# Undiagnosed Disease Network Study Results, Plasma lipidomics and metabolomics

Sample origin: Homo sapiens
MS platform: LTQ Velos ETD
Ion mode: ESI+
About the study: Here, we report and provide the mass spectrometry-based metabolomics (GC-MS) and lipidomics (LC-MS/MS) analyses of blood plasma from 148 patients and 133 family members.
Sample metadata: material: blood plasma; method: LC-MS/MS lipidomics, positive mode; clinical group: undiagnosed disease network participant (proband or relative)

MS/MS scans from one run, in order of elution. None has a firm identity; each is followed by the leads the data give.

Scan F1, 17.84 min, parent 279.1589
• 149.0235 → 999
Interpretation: C16H23O4+; most likely C16H22O4 as [M+H]+. No structure assigned. Likely class: Benzene and substituted derivatives.
Chance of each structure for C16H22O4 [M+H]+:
Dibutyl phthalate, CCCCOC(=O)c1ccccc1C(=O)OCCCC (27%)
Diisobutyl phthalate, CC(C)COC(=O)c1ccccc1C(=O)OCC(C)C (6%)
Octyl hydrogen phthalate, CCCCCCCCOC(=O)c1ccccc1C(=O)O (6%)
none of these (61%)
Annotated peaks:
149.0235 C8H5O3+

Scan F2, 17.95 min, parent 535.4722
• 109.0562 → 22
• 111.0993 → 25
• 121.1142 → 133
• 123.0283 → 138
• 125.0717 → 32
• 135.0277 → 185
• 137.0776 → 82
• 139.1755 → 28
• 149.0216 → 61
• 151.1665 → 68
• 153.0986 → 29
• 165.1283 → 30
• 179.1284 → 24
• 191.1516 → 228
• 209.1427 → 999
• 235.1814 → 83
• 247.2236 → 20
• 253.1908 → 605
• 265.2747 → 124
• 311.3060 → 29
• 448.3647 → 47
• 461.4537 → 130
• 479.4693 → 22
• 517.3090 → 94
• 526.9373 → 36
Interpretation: The ion is C34H63O4+. This scan alone may not settle the call. Some main peaks are unassigned, so the spectrum may be mixed.

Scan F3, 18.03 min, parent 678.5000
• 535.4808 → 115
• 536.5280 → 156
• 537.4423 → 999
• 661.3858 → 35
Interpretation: Best ion formula, uncertain: C44H69ClNO2+. This scan alone may not settle the call.
Annotated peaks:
537.4423 C34H62ClO2+

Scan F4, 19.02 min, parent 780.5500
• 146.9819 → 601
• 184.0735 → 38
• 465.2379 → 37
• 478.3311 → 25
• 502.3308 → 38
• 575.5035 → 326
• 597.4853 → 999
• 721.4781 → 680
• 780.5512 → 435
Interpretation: C42H80NNaO8P+; most likely C42H80NO8P as [M+Na]+. No structure assigned. Likely class: Glycerophospholipids.
Annotated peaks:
146.9819 C2H5NaO4P+
721.4781 C39H71NaO8P+ loss of C3H9N
780.5512 C42H80NNaO8P+ precursor

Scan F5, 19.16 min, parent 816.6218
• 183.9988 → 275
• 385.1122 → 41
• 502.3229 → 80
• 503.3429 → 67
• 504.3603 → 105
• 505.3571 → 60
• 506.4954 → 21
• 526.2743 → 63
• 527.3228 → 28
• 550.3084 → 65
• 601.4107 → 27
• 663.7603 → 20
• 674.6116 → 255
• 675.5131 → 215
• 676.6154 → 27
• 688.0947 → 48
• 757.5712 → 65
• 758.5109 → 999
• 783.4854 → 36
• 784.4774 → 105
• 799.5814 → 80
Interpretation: Best ion formula, uncertain: C44H87N3O8P+. This ion alone may not settle the call. Some main peaks are unassigned, so the spectrum may be mixed.

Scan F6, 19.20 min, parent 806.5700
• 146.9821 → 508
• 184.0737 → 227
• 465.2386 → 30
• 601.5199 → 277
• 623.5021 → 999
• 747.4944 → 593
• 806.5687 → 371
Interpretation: Probably PC 36:3, C44H82NO8P, as [M+Na]+.
Annotated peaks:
146.9821 C2H5NaO4P+
601.5199 C39H69O4+
747.4944 C41H73NaO8P+ loss of C3H9N
806.5687 C44H82NNaO8P+ precursor

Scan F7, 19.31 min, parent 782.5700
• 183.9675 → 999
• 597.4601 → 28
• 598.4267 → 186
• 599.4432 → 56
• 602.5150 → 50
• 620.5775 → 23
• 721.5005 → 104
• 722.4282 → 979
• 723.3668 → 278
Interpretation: Best ion formula, uncertain: C44H81NO8P+. Some main peaks are unassigned, so the spectrum may be mixed.

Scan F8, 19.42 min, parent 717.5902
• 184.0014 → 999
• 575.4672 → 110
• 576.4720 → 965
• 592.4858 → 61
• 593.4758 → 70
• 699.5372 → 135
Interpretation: Probably SM 35:1;O2, C40H81N2O6P, as [M+H]+.
Annotated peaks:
184.0014 C3H7NO6P+

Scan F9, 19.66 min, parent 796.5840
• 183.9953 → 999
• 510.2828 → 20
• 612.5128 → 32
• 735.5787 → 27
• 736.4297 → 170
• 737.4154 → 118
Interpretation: Best ion formula, uncertain: C45H83NO8P+. Likely class: Glycerophospholipids. This scan alone may not settle the call.

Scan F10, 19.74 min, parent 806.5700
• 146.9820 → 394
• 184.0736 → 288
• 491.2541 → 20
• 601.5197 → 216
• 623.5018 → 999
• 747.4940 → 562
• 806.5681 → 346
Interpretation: Probably PC 36:3, C44H82NO8P, as [M+Na]+.
Annotated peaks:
146.9820 C2H5NaO4P+
601.5197 C39H69O4+
747.4940 C41H73NaO8P+ loss of C3H9N
806.5681 C44H82NNaO8P+ precursor

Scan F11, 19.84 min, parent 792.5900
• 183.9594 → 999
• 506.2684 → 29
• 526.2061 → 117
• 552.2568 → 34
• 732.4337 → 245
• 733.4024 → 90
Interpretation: Best ion formula, uncertain: C46H83NO7P+. This scan alone may not settle the call. Some main peaks are unassigned, so the spectrum may be mixed.

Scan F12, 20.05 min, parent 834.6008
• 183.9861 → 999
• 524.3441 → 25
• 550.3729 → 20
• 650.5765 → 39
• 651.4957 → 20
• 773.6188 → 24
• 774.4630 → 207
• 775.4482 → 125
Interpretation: Best ion formula, uncertain: C48H85NO8P+. This scan alone may not settle the call.

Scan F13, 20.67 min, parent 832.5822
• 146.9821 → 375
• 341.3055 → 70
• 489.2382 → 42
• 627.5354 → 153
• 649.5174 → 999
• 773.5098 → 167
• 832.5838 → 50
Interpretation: Tentatively the lipid PC 38:4 (C46H84NO8P, [M+Na]+).
Annotated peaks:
146.9821 C2H5NaO4P+
341.3055 C21H41O3+
489.2382 C25H39NaO6P+
627.5354 C41H71O4+
773.5098 C43H75NaO8P+ loss of C3H9N
832.5838 C46H84NNaO8P+ precursor

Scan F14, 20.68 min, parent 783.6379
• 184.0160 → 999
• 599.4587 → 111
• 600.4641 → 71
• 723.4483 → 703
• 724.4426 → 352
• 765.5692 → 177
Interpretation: Best ion formula, uncertain: C45H88N2O6P+. This scan alone may not settle the call. Some main peaks are unassigned, so the spectrum may be mixed.

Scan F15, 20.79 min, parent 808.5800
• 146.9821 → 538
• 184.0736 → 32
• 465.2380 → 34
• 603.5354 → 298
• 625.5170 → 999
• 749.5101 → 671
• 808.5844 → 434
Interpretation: Best ion formula, uncertain: C44H84NNaO8P+. Likely class: Glycerophospholipids.
Annotated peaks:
146.9821 C2H5NaO4P+
603.5354 C39H71O4+
749.5101 C41H75NaO8P+ loss of C3H9N
808.5844 C44H84NNaO8P+ precursor

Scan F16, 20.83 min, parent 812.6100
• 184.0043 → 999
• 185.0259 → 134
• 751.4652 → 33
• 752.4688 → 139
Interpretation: Best ion formula, uncertain: C46H85NO8P+. What was isolated is the M+2 isotope of that ion.

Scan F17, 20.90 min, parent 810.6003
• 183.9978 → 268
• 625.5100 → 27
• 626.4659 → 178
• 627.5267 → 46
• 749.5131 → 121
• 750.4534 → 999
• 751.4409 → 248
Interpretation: Best ion formula, uncertain: C46H85NO8P+. This scan alone may not settle the call. Some main peaks are unassigned, so the spectrum may be mixed.

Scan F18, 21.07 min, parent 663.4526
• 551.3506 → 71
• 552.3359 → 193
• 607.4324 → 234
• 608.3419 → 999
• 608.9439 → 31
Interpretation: The ion is C42H64O4P+. This scan alone may not settle the call. Some main peaks are unassigned, so the spectrum may be mixed.

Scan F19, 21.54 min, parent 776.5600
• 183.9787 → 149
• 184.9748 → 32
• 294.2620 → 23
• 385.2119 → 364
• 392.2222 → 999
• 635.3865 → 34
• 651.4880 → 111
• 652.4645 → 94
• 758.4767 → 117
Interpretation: The ion is C45H79NO7P+. Likely class: Glycerophospholipids. This scan alone may not settle the call.
Annotated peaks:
392.2222 C25H30NO3+
651.4880 C42H68O3P+
